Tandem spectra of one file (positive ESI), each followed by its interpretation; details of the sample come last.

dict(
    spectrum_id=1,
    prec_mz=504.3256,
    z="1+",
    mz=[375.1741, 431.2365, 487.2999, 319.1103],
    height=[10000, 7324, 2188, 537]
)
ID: Best ion formula, uncertain: C29H47NO4P+. RT = 351 s

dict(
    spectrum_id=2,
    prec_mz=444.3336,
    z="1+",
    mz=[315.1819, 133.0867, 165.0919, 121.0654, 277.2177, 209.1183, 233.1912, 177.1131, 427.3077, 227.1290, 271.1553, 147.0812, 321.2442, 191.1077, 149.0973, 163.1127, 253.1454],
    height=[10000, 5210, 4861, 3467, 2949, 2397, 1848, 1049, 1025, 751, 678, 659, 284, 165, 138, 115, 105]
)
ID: Ion formula C24H46NO6+; adduct and structure open. RT = 361 s.
Assigned peaks: 121.0654 C8H9O+; 147.0812 C10H11O+; 165.0919 C10H13O2+; 209.1183 C12H17O3+; 227.1290 C12H19O4+; 233.1912 C16H25O+; 271.1553 C14H23O5+; 427.3077 C24H43O6+ loss of NH3

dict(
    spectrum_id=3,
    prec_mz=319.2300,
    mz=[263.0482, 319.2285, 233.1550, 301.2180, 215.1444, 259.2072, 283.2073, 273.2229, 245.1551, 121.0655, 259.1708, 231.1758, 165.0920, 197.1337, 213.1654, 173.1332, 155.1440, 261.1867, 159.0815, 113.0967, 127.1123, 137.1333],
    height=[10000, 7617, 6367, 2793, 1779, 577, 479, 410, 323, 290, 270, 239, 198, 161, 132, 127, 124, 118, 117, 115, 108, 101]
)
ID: Best ion formula, uncertain: C20H31O3+. RT = 343 s

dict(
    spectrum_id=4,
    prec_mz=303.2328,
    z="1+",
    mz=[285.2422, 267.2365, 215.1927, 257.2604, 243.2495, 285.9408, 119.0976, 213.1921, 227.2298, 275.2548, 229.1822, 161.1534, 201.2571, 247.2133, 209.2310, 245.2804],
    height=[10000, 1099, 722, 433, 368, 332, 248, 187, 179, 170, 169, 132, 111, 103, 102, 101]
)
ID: Best ion formula, uncertain: C20H31O2+. A better scan would help confirm this. Some main peaks are unassigned, so the spectrum may be mixed. RT = 350 s

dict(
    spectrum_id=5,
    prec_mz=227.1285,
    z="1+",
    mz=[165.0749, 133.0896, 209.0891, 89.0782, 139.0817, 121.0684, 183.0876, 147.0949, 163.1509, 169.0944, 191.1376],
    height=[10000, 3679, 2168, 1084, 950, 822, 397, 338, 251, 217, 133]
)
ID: Ion formula C12H19O4+; adduct and structure open. A better scan would help confirm this. Some main peaks are unassigned, so the spectrum may be mixed. RT = 380 s

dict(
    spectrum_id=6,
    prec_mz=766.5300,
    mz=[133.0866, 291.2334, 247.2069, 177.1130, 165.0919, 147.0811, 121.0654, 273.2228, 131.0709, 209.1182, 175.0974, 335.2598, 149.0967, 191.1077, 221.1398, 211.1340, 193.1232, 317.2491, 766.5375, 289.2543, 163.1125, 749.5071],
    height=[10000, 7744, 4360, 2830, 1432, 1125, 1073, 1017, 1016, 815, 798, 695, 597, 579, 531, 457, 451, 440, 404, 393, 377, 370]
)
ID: [M+NH4]+ of C39H72O13; a weak lead is CCCCCCCCCc1ccc(OCCOCCOCCOCCOCCOCCOCCOCCOCCOCCOCCOCCO)cc1 or something close to it. RT = 371 s.
Ranked candidates for C39H72O13 [M+NH4]+: CCCCCCCCCc1ccc(OCCOCCOCCOCCOCCOCCOCCOCCOCCOCCOCCOCCO)cc1 (0.36); CCC(C)CCC(CC)c1ccc(OCCOCCOCCOCCOCCOCCOCCOCCOCCOCCOCCOCCO)cc1 (0.04); CCCCCCC(C)(C)c1ccc(OCCOCCOCCOCCOCCOCCOCCOCCOCCOCCOCCOCCO)cc1 (0.03); something else (0.57)
Assigned peaks: 121.0654 C8H9O+; 131.0709 C6H11O3+; 133.0866 C6H13O3+; 147.0811 C10H11O+; 149.0967 C10H13O+; 165.0919 C10H13O2+; 175.0974 C8H15O4+; 177.1130 C8H17O4+; 191.1077 C12H15O2+; 193.1232 C12H17O2+; 209.1182 C12H17O3+; 211.1340 C12H19O3+; 247.2069 C17H27O+; 291.2334 C19H31O2+; 317.2491 C21H33O2+; 335.2598 C21H35O3+; 766.5375 C39H76NO13+ (precursor)

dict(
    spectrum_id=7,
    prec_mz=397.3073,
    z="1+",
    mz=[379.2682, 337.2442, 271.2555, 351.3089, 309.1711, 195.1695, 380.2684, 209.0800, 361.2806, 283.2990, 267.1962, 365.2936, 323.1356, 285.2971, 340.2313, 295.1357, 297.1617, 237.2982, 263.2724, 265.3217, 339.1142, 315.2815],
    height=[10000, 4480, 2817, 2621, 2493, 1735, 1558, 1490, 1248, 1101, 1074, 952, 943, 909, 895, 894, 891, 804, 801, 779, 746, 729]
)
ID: Ion formula C22H41N2O4+; adduct and structure open. Another ion of the same compound would help confirm this. RT = 377 s

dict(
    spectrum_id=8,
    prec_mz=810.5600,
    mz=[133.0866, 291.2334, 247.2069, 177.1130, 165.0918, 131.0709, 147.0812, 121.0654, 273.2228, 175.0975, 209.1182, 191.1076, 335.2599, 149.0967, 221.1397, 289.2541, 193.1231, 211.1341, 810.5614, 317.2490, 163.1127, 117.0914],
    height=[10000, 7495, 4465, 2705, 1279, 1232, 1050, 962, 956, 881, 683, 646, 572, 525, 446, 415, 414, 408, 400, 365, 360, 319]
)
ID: [M+NH4]+ of C41H76O14; a weak lead is CCCCCCCCCc1ccc(OCCOCCOCCOCCOCCOCCOCCOCCOCCOCCOCCOCCOCCO)cc1 or something close to it. RT = 368 s.
Ranked candidates for C41H76O14 [M+NH4]+: CCCCCCCCCc1ccc(OCCOCCOCCOCCOCCOCCOCCOCCOCCOCCOCCOCCOCCO)cc1 (0.38); CCC(C)CCC(CC)c1ccc(OCCOCCOCCOCCOCCOCCOCCOCCOCCOCCOCCOCCOCCO)cc1 (0.06); CCCCCCC(C)(C)c1ccc(OCCOCCOCCOCCOCCOCCOCCOCCOCCOCCOCCOCCOCCO)cc1 (0.05); CCCCCC(C)(CC)c1ccc(OCCOCCOCCOCCOCCOCCOCCOCCOCCOCCOCCOCCOCCO)cc1 (0.04); something else (0.47)
Assigned peaks: 121.0654 C8H9O+; 131.0709 C6H11O3+; 133.0866 C6H13O3+; 147.0812 C10H11O+; 149.0967 C10H13O+; 165.0918 C10H13O2+; 175.0975 C8H15O4+; 177.1130 C8H17O4+; 191.1076 C12H15O2+; 193.1231 C12H17O2+; 209.1182 C12H17O3+; 247.2069 C17H27O+; 289.2541 C20H33O+; 291.2334 C19H31O2+; 335.2599 C21H35O3+; 810.5614 C41H80NO14+ (precursor)

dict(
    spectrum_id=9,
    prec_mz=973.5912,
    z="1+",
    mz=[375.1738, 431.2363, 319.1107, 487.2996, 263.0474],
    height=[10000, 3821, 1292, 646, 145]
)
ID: Best ion formula, uncertain: C58H87O8P2+. RT = 353 s.
Ranked candidates for C29H43O4P [2M+H]+: CC(C)(C)c1cc2c(c(C(C)(C)C)c1)OP(=O)(O)Oc1c(cc(C(C)(C)C)cc1C(C)(C)C)C2 (0.30); something else (0.70)
Assigned peaks: 319.1107 C17H20O4P+

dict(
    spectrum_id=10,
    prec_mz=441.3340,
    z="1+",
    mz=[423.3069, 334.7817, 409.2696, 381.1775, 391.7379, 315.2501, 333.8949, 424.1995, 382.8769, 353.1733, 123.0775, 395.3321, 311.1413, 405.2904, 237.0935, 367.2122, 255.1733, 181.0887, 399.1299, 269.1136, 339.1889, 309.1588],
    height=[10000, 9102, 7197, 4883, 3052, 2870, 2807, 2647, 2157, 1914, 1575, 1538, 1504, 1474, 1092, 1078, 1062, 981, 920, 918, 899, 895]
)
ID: Ion formula C24H45N2O5+; adduct and structure open. Another ion of the same compound would help confirm this. Some main peaks are unassigned, so the spectrum may be mixed. RT = 375 s

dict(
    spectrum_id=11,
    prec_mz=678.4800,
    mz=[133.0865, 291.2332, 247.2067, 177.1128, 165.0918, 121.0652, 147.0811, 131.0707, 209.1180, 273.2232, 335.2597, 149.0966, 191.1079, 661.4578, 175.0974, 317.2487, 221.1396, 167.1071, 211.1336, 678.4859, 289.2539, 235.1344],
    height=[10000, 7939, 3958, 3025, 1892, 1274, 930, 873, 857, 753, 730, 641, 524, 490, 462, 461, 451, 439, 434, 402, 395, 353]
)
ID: [M+NH4]+ of C35H64O11; a weak lead is CCCCCCCCCc1ccc(OCCOCCOCCOCCOCCOCCOCCOCCOCCOCCO)cc1 or something close to it. RT = 387 s.
Ranked candidates for C35H64O11 [M+NH4]+: CCCCCCCCCc1ccc(OCCOCCOCCOCCOCCOCCOCCOCCOCCOCCO)cc1 (0.34); CC(C)CC(C)CC(C)c1ccc(OCCOCCOCCOCCOCCOCCOCCOCCOCCOCCO)cc1 (0.06); CCC(C)CCC(CC)c1ccc(OCCOCCOCCOCCOCCOCCOCCOCCOCCOCCO)cc1 (0.06); CCCCCCC(C)(C)c1ccc(OCCOCCOCCOCCOCCOCCOCCOCCOCCOCCO)cc1 (0.04); CC(C)CCCCCCc1ccc(OCCOCCOCCOCCOCCOCCOCCOCCOCCOCCO)cc1 (0.03); something else (0.47)
Assigned peaks: 121.0652 C8H9O+; 131.0707 C6H11O3+; 133.0865 C6H13O3+; 147.0811 C10H11O+; 149.0966 C10H13O+; 165.0918 C10H13O2+; 167.1071 C10H15O2+; 175.0974 C8H15O4+; 177.1128 C8H17O4+; 209.1180 C12H17O3+; 211.1336 C12H19O3+; 221.1396 C10H21O5+; 247.2067 C17H27O+; 291.2332 C19H31O2+; 317.2487 C21H33O2+; 335.2597 C21H35O3+; 678.4859 C35H68NO11+ (precursor)

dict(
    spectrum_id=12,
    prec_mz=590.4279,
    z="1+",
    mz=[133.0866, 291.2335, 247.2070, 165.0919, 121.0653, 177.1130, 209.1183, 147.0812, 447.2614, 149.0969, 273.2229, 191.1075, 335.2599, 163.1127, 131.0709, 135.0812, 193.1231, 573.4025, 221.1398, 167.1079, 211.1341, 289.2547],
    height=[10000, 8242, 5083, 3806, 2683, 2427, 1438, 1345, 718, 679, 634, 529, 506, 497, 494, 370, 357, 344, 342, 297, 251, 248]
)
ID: [M+NH4]+ of C31H56O9; a weak lead is CCCCCCCCCc1ccc(OCCOCCOCCOCCOCCOCCOCCOCCO)cc1 or something close to it. RT = 397 s.
Ranked candidates for C31H56O9 [M+NH4]+: CCCCCCCCCc1ccc(OCCOCCOCCOCCOCCOCCOCCOCCO)cc1 (0.32); CCCCCCC(C)(C)c1ccc(OCCOCCOCCOCCOCCOCCOCCOCCO)cc1 (0.06); CCC(C)CCC(CC)c1ccc(OCCOCCOCCOCCOCCOCCOCCOCCO)cc1 (0.04); CCCCC(CCCC)c1ccc(OCCOCCOCCOCCOCCOCCOCCOCCO)cc1 (0.04); CCCCCC(C)(CC)c1ccc(OCCOCCOCCOCCOCCOCCOCCOCCO)cc1 (0.03); something else (0.51)
Assigned peaks: 121.0653 C8H9O+; 131.0709 C6H11O3+; 147.0812 C10H11O+; 149.0969 C10H13O+; 163.1127 C11H15O+; 165.0919 C10H13O2+; 191.1075 C12H15O2+; 209.1183 C12H17O3+

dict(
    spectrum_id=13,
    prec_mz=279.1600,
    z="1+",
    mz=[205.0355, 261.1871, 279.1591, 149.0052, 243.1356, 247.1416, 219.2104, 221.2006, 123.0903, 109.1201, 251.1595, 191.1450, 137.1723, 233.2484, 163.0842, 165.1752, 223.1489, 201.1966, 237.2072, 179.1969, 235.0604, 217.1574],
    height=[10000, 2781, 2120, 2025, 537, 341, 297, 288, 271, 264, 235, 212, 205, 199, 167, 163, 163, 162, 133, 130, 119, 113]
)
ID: Ion formula C16H23O4+; adduct and structure open. A better scan would help confirm this. Some main peaks are unassigned, so the spectrum may be mixed. RT = 365 s

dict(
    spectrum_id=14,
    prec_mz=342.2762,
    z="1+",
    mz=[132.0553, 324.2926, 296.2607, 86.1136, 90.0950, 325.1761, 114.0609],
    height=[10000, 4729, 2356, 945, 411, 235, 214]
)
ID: C18H36N3O3+; most likely C18H35N3O3 as [M+H]+. No structure assigned. A better scan would help confirm this. RT = 363 s.
Ranked candidates for C18H35N3O3 [M+H]+: 2-[methyl-(N-tetradecanoylcarbamimidoyl)amino]acetic acid, CCCCCCCCCCCCCC(=O)N=C(N)N(C)CC(=O)O (0.20); something else (0.80)
Assigned peaks: 132.0553 C7H6N3+

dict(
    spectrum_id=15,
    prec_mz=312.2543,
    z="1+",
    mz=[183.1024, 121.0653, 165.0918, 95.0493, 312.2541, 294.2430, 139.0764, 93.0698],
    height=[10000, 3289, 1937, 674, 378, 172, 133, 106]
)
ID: [M+NH4]+ of C18H30O3; best candidate, uncertain: NP-40, CC(C)(C)CC(C)(C)c1ccc(OCCOCCO)cc1. RT = 381 s.
Ranked candidates for C18H30O3 [M+NH4]+: NP-40, CC(C)(C)CC(C)(C)c1ccc(OCCOCCO)cc1 (0.50); something else (0.50)
Assigned peaks: 95.0493 C6H7O+; 121.0653 C8H9O+; 165.0918 C10H13O2+; 183.1024 C10H15O3+; 312.2541 C18H34NO3+ (precursor)

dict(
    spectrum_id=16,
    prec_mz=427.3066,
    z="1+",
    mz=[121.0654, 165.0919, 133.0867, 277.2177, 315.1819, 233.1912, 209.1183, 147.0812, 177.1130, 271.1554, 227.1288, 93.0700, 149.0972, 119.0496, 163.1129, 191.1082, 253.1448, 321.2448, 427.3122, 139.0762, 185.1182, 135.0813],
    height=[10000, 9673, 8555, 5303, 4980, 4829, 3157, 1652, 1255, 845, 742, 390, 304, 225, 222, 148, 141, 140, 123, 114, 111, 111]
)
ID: [M+H]+ of C24H42O6; best candidate, uncertain: CC(C)(C)CC(C)(C)c1ccc(OCCOCCOCCOCCOCCO)cc1. RT = 363 s.
Ranked candidates for C24H42O6 [M+H]+: CC(C)(C)CC(C)(C)c1ccc(OCCOCCOCCOCCOCCO)cc1 (0.69); CCCCCC(C)(C)c1ccc(OCCOCCOCCOCCOCCO)cc1 (0.04); something else (0.27)
Assigned peaks: 121.0654 C8H9O+; 147.0812 C10H11O+; 165.0919 C10H13O2+; 209.1183 C12H17O3+; 227.1288 C12H19O4+; 233.1912 C16H25O+; 271.1554 C14H23O5+; 315.1819 C16H27O6+

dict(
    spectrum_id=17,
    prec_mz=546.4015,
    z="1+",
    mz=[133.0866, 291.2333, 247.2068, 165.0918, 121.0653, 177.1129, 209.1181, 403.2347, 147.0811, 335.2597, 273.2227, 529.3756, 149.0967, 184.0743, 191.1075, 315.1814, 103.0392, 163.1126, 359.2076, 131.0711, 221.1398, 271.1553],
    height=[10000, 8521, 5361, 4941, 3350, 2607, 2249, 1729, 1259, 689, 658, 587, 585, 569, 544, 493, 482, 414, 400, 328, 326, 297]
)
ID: [M+NH4]+ of C29H52O8; a weak lead is CCCCCCCCCc1ccc(OCCOCCOCCOCCOCCOCCOCCO)cc1 or something close to it. RT = 392 s.
Ranked candidates for C29H52O8 [M+NH4]+: CCCCCCCCCc1ccc(OCCOCCOCCOCCOCCOCCOCCO)cc1 (0.21); CCCCCCC(C)(C)c1ccc(OCCOCCOCCOCCOCCOCCOCCO)cc1 (0.17); something else (0.62)
Assigned peaks: 103.0392 C4H7O3+; 121.0653 C8H9O+; 147.0811 C10H11O+; 149.0967 C10H13O+; 163.1126 C11H15O+; 165.0918 C10H13O2+; 191.1075 C12H15O2+; 209.1181 C12H17O3+; 247.2068 C17H27O+; 273.2227 C19H29O+; 291.2333 C19H31O2+; 315.1814 C16H27O6+; 359.2076 C18H31O7+; 403.2347 C20H35O8+; 529.3756 C29H53O8+ loss of NH3

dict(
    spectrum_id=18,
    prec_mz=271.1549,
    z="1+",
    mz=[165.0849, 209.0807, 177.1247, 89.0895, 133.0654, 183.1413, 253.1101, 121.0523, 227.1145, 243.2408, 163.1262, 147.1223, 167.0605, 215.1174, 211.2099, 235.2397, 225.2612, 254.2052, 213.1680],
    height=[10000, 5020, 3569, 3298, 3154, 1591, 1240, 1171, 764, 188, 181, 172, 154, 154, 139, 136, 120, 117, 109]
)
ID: Ion formula C14H23O5+; adduct and structure open. A better scan would help confirm this. Some main peaks are unassigned, so the spectrum may be mixed. RT = 374 s

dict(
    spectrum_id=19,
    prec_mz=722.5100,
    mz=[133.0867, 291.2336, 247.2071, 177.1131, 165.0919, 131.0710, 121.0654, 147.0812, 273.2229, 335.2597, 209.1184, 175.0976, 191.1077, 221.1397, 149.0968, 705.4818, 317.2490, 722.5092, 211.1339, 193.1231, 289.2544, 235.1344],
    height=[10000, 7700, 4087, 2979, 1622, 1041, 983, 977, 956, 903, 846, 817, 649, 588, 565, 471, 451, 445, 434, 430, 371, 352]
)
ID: [M+NH4]+ of C37H68O12; a weak lead is CCCCCCCCCc1ccc(OCCOCCOCCOCCOCCOCCOCCOCCOCCOCCOCCO)cc1 or something close to it. RT = 373 s.
Ranked candidates for C37H68O12 [M+NH4]+: CCCCCCCCCc1ccc(OCCOCCOCCOCCOCCOCCOCCOCCOCCOCCOCCO)cc1 (0.39); CCCCCCC(C)(C)c1ccc(OCCOCCOCCOCCOCCOCCOCCOCCOCCOCCOCCO)cc1 (0.05); CCC(C)CCC(CC)c1ccc(OCCOCCOCCOCCOCCOCCOCCOCCOCCOCCOCCO)cc1 (0.05); CCCCCC(C)(CC)c1ccc(OCCOCCOCCOCCOCCOCCOCCOCCOCCOCCOCCO)cc1 (0.04); something else (0.47)
Assigned peaks: 121.0654 C8H9O+; 131.0710 C6H11O3+; 133.0867 C6H13O3+; 147.0812 C10H11O+; 149.0968 C10H13O+; 165.0919 C10H13O2+; 175.0976 C8H15O4+; 177.1131 C8H17O4+; 191.1077 C12H15O2+; 193.1231 C12H17O2+; 209.1184 C12H17O3+; 211.1339 C12H19O3+; 317.2490 C21H33O2+; 335.2597 C21H35O3+; 705.4818 C37H69O12+ loss of NH3; 722.5092 C37H72NO12+ (precursor)

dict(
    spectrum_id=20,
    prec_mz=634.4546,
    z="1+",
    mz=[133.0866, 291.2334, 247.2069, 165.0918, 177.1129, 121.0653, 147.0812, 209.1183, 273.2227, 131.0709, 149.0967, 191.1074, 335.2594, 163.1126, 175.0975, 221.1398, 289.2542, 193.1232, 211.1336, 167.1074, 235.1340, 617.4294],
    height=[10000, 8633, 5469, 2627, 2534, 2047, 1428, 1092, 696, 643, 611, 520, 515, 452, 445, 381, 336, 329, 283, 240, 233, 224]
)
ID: [M+NH4]+ of C33H60O10; best candidate, uncertain: Nonoxynol-9, CCCCCCCCCc1ccc(OCCOCCOCCOCCOCCOCCOCCOCCOCCO)cc1. Class: Phenol ethers. RT = 383 s.
Ranked candidates for C33H60O10 [M+NH4]+: Nonoxynol-9, CCCCCCCCCc1ccc(OCCOCCOCCOCCOCCOCCOCCOCCOCCO)cc1 (0.52); CCC(C)CCC(CC)c1ccc(OCCOCCOCCOCCOCCOCCOCCOCCOCCO)cc1 (0.07); CCC(C)CC(C)(CC)c1ccc(OCCOCCOCCOCCOCCOCCOCCOCCOCCO)cc1 (0.06); CCCCCCC(C)(C)c1ccc(OCCOCCOCCOCCOCCOCCOCCOCCOCCO)cc1 (0.05); something else (0.30)
Assigned peaks: 121.0653 C8H9O+; 131.0709 C6H11O3+; 133.0866 C6H13O3+; 147.0812 C10H11O+; 149.0967 C10H13O+; 163.1126 C11H15O+; 165.0918 C10H13O2+; 175.0975 C8H15O4+; 177.1129 C8H17O4+; 191.1074 C12H15O2+; 209.1183 C12H17O3+; 247.2069 C17H27O+; 273.2227 C19H29O+; 291.2334 C19H31O2+; 335.2594 C21H35O3+

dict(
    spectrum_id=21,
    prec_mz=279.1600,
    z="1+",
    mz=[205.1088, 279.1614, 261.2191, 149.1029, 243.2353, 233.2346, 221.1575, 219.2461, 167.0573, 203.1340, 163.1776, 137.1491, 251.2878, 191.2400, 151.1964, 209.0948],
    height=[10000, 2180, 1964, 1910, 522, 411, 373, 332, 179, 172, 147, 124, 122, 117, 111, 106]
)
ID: Ion formula C16H23O4+; adduct and structure open. A better scan would help confirm this. Some main peaks are unassigned, so the spectrum may be mixed. RT = 401 s

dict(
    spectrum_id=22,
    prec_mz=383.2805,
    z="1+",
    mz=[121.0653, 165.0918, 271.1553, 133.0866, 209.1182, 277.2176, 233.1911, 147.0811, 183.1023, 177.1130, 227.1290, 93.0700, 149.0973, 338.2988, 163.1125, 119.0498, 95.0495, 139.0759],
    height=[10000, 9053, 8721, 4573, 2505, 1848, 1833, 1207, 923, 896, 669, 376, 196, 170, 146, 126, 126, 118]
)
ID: Likely Triton X-45(n=4), CC(C)(C)CC(C)(C)c1ccc(OCCOCCOCCOCCO)cc1 (C22H38O5, [M+H]+). RT = 370 s.
Ranked candidates for C22H38O5 [M+H]+: Triton X-45(n=4), CC(C)(C)CC(C)(C)c1ccc(OCCOCCOCCOCCO)cc1 (0.75); something else (0.25)
Assigned peaks: 121.0653 C8H9O+; 147.0811 C10H11O+; 165.0918 C10H13O2+; 183.1023 C10H15O3+; 209.1182 C12H17O3+; 227.1290 C12H19O4+; 233.1911 C16H25O+ (piece *CCOc1ccc(C(C)(C)CC(C)(C)C)cc1); 271.1553 C14H23O5+ (piece *c1ccc(OCCOCCOCCOCCO)cc1); 277.2176 C18H29O2+ (piece *CCOCCOc1ccc(C(C)(C)CC(C)(C)C)cc1)

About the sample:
Organism or sample type: Homo sapiens
MS platform: LTQ Velos ETD
Preparation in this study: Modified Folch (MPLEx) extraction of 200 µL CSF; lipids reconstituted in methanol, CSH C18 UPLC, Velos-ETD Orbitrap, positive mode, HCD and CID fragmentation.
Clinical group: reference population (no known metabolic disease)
Material: cerebrospinal fluid
Method: lipidomics LC-MS/MS positive mode
Dataset: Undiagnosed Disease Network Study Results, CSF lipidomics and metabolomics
